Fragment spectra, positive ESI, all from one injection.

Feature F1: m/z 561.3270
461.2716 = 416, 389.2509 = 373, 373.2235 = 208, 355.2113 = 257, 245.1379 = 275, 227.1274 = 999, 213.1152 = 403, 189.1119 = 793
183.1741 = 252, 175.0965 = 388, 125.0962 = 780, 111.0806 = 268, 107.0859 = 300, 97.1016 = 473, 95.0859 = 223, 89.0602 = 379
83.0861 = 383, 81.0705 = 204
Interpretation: By mass alone: 125.0962 C8H13O+, 111.0806 C7H11O+, 107.0859 C8H11+, 97.1016 C7H13+, 95.0859 C7H11+, 89.0602 C4H9O2+, 83.0861 C6H11+, 81.0705 C6H9+. Commonly read as 89.0602 (polyethylene glycol unit), though other structures fit. Eluted at 4.7 min.

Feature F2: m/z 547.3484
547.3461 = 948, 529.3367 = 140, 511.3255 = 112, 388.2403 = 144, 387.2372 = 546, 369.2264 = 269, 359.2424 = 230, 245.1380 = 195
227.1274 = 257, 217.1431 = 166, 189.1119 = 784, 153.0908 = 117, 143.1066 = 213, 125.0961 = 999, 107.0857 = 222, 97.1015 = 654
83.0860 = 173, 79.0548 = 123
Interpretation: Likely formula C28H50O10 ([M+H]+, ion C28H51O10+). Eluted at 4.7 min.
Fragment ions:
  79.0548: C6H7+
  83.0860: C6H11+
  97.1015: C7H13+
  107.0857: C8H11+
  125.0961: C8H13O+
  143.1066: C8H15O2+
  153.0908: C9H13O2+
  189.1119: C9H17O4+
  217.1431: C11H21O4+
  227.1274: C12H19O4+
  245.1380: C12H21O5+
  359.2424: C19H35O6+
  369.2264: C20H33O6+
  387.2372: C20H35O7+
  511.3255: C28H47O8+ loss of 2 H2O
  529.3367: C28H49O9+ loss of H2O
  547.3461: precursor

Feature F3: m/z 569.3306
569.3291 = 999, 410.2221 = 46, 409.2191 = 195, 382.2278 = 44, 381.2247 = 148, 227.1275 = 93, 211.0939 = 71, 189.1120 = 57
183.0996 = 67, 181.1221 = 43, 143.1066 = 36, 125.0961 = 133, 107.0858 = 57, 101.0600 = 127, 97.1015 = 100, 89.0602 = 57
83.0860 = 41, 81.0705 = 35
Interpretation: Tentative composition C28H50NaO10+. Eluted at 4.7 min.
Fragment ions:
  81.0705: C6H9+
  83.0860: C6H11+
  89.0602: C4H9O2+
  97.1015: C7H13+
  101.0600: C5H9O2+
  107.0858: C8H11+
  125.0961: C8H13O+
  143.1066: C8H15O2+
  181.1221: C11H17O2+
  183.0996: C8H16NaO3+
  189.1120: C9H17O4+
  211.0939: C9H16NaO4+
  227.1275: C12H19O4+
  381.2247: C19H34NaO6+
  409.2191: C20H34NaO7+
  569.3291: precursor

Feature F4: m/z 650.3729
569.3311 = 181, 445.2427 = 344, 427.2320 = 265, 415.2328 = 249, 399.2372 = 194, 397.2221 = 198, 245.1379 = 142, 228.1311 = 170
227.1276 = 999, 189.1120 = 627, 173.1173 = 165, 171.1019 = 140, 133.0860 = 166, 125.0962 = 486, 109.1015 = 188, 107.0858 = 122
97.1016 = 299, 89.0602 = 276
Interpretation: Tentative composition C31H56NO13+. Eluted at 4.7 min.
Fragment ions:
  89.0602: C4H9O2+
  97.1016: C7H13+
  107.0858: C8H11+
  109.1015: C8H13+
  125.0962: C8H13O+
  171.1019: C9H15O3+
  173.1173: C9H17O3+
  189.1120: C9H17O4+
  227.1276: C12H19O4+
  245.1379: C12H21O5+
  397.2221: C21H33O7+
  399.2372: C21H35O7+
  415.2328: C21H35O8+
  427.2320: C22H35O8+
  445.2427: C22H37O9+
  569.3311: C30H49O10+ loss of CH7NO3

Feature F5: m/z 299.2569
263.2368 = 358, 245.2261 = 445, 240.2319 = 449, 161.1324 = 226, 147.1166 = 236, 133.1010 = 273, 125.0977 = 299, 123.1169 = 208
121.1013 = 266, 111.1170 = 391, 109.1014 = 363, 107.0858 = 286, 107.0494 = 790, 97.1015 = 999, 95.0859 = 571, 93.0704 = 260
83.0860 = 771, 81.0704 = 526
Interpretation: Likely formula C18H34O3 ([M+H]+, ion C18H35O3+). Eluted at 4.7 min.
Candidates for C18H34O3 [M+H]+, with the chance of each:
  FA 18:1+1O, CCCCCCCCC1OC1CCCCCCCC(=O)O, p=0.30
  10-Oxooctadecanoic acid, CCCCCCCCC(=O)CCCCCCCCC(=O)O, p=0.05
  12-Oxooctadecanoic acid, CCCCCCC(=O)CCCCCCCCCCC(=O)O, p=0.04
  something else, p=0.61
Fragment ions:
  81.0704: C6H9+
  83.0860: C6H11+
  93.0704: C7H9+
  95.0859: C7H11+
  97.1015: C7H13+
  107.0494: C7H7O+
  107.0858: C8H11+
  109.1014: C8H13+
  111.1170: C8H15+
  121.1013: C9H13+
  123.1169: C9H15+
  147.1166: C11H15+
  161.1324: C12H17+
  245.2261: C18H29+ loss of 3 H2O
  263.2368: C18H31O+ loss of 2 H2O

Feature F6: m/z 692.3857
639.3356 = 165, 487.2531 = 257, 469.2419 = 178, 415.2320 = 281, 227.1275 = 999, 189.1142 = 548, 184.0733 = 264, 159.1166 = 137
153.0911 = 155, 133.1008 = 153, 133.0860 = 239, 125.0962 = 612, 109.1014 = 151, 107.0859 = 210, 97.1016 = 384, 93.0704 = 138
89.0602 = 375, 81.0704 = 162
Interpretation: Tentative composition C33H58NO14+. Eluted at 4.7 min.
Fragment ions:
  81.0704: C6H9+
  89.0602: C4H9O2+
  93.0704: C7H9+
  97.1016: C7H13+
  107.0859: C8H11+
  109.1014: C8H13+
  125.0962: C8H13O+
  153.0911: C9H13O2+
  159.1166: C12H15+
  184.0733: C9H12O4+•
  189.1142: C12H15NO+•
  227.1275: C12H19O4+
  415.2320: C21H35O8+
  487.2531: C24H39O10+

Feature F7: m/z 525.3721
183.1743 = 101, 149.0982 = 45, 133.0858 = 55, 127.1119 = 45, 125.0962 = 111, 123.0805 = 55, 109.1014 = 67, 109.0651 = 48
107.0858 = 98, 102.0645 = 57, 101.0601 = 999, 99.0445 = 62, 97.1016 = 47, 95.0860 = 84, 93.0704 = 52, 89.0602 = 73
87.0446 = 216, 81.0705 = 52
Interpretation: Tentative formulas, best first: C37H49O2+ (88% of fragment height). If C37H49O2+: fragment formulas: 183.1743 C12H23O+, 127.1119 C8H15O+, 125.0962 C8H13O+, 123.0805 C8H11O+, 109.1014 C8H13+, 109.0651 C7H9O+, 107.0858 C8H11+, 101.0601 C5H9O2+, 99.0445 C5H7O2+, 97.1016 C7H13+, 95.0860 C7H11+, 93.0704 C7H9+, 87.0446 C4H7O2+, 81.0705 C6H9+. Eluted at 4.7 min.

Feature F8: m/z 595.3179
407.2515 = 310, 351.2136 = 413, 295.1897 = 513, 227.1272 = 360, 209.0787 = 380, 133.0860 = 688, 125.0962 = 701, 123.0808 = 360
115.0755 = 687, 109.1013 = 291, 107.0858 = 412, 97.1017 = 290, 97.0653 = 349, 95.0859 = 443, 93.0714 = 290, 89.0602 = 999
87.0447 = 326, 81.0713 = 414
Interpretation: By mass alone: 125.0962 C8H13O+, 123.0808 C8H11O+, 115.0755 C6H11O2+, 109.1013 C8H13+, 107.0858 C8H11+, 97.1017 C7H13+, 97.0653 C6H9O+, 95.0859 C7H11+, 89.0602 C4H9O2+, 87.0447 C4H7O2+. Commonly read as 89.0602 (polyethylene glycol unit), though other structures fit. Eluted at 4.7 min.

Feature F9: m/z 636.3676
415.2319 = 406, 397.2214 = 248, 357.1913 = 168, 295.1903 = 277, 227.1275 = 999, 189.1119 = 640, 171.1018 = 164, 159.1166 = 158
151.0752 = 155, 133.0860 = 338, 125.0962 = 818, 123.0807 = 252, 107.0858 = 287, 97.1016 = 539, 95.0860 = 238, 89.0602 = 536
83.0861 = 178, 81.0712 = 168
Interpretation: By mass alone: 171.1018 C9H15O3+, 159.1166 C12H15+, 125.0962 C8H13O+, 123.0807 C8H11O+, 107.0858 C8H11+, 97.1016 C7H13+, 95.0860 C7H11+, 89.0602 C4H9O2+, 83.0861 C6H11+. Commonly read as 89.0602 (polyethylene glycol unit), though other structures fit. Eluted at 4.7 min.

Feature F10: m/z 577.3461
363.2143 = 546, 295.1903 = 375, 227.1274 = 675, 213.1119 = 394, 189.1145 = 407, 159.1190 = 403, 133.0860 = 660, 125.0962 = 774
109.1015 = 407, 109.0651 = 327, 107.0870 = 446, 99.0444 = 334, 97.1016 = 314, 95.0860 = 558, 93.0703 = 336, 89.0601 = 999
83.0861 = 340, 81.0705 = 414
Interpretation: By mass alone: 125.0962 C8H13O+, 109.1015 C8H13+, 109.0651 C7H9O+, 99.0444 C5H7O2+, 97.1016 C7H13+, 95.0860 C7H11+, 93.0703 C7H9+, 89.0601 C4H9O2+, 83.0861 C6H11+, 81.0705 C6H9+. Commonly read as 89.0601 (polyethylene glycol unit), though other structures fit. Eluted at 4.7 min.

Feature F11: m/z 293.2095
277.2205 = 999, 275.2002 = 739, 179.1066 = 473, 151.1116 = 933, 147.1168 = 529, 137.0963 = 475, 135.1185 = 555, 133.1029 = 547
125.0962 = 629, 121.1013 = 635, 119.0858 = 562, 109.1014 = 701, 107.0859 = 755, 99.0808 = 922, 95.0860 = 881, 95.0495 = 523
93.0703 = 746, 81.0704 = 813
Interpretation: Mass differences fit H2O to 275.2002. By mass alone: 151.1116 C10H15O+, 147.1168 C11H15+, 137.0963 C9H13O+, 125.0962 C8H13O+, 121.1013 C9H13+, 119.0858 C9H11+, 109.1014 C8H13+, 107.0859 C8H11+, 99.0808 C6H11O+, 95.0860 C7H11+, 95.0495 C6H7O+, 93.0703 C7H9+, 81.0704 C6H9+. Eluted at 4.8 min.

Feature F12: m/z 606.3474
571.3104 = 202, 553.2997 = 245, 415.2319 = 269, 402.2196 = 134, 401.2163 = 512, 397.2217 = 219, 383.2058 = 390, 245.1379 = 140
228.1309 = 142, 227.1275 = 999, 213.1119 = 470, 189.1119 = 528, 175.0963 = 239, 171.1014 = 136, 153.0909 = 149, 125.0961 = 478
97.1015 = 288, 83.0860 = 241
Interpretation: Tentative composition C29H52NO12+. Eluted at 4.8 min.
Fragment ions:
  83.0860: C6H11+
  97.1015: C7H13+
  125.0961: C8H13O+
  153.0909: C9H13O2+
  171.1014: C9H15O3+
  175.0963: C8H15O4+
  189.1119: C9H17O4+
  213.1119: C11H17O4+
  227.1275: C12H19O4+
  245.1379: C12H21O5+
  383.2058: C20H31O7+
  397.2217: C21H33O7+
  401.2163: C20H33O8+
  415.2319: C21H35O8+
  553.2997: C29H45O10+ loss of 2 H2O + NH3
  571.3104: C29H47O11+ loss of H2O + NH3

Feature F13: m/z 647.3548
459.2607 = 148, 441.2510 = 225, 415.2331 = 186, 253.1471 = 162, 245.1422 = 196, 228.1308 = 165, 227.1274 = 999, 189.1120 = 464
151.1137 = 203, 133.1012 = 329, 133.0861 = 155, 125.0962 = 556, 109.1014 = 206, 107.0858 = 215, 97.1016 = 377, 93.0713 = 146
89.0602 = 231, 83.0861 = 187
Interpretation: By mass alone: 125.0962 C8H13O+, 109.1014 C8H13+, 107.0858 C8H11+, 97.1016 C7H13+, 89.0602 C4H9O2+, 83.0861 C6H11+. Commonly read as 89.0602 (polyethylene glycol unit), though other structures fit. Eluted at 4.8 min.

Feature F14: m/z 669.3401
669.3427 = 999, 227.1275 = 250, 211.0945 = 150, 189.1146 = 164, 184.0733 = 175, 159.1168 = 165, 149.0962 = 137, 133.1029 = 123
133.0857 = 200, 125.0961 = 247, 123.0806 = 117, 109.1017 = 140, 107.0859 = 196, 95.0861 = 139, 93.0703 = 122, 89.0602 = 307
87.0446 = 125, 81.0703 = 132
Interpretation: By mass alone: 159.1168 C12H15+, 149.0962 C10H13O+, 125.0961 C8H13O+, 123.0806 C8H11O+, 109.1017 C8H13+, 107.0859 C8H11+, 95.0861 C7H11+, 93.0703 C7H9+, 89.0602 C4H9O2+, 87.0446 C4H7O2+, 81.0703 C6H9+. Commonly read as 89.0602 (polyethylene glycol unit), though other structures fit. Eluted at 4.8 min.

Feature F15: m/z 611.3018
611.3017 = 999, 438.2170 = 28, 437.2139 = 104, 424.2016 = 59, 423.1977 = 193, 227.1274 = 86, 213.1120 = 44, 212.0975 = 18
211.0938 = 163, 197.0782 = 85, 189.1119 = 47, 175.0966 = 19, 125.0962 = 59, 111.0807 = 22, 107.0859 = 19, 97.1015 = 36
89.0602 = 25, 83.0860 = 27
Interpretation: Tentative composition C29H48NaO12+. Eluted at 4.8 min.
Fragment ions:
  83.0860: C6H11+
  89.0602: C4H9O2+
  97.1015: C7H13+
  107.0859: C8H11+
  111.0807: C7H11O+
  125.0962: C8H13O+
  175.0966: C8H15O4+
  189.1119: C9H17O4+
  197.0782: C8H14NaO4+
  211.0938: C9H16NaO4+
  213.1120: C11H17O4+
  227.1274: C12H19O4+
  437.2139: C21H34NaO8+
  611.3017: precursor

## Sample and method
Source given for the study: drinking fountain
Acquired on: Q Exactive
Preparation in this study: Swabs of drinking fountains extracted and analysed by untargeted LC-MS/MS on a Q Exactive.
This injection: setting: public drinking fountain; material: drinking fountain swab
Project: Wide MS Course Human Habitat Group 5
Accession: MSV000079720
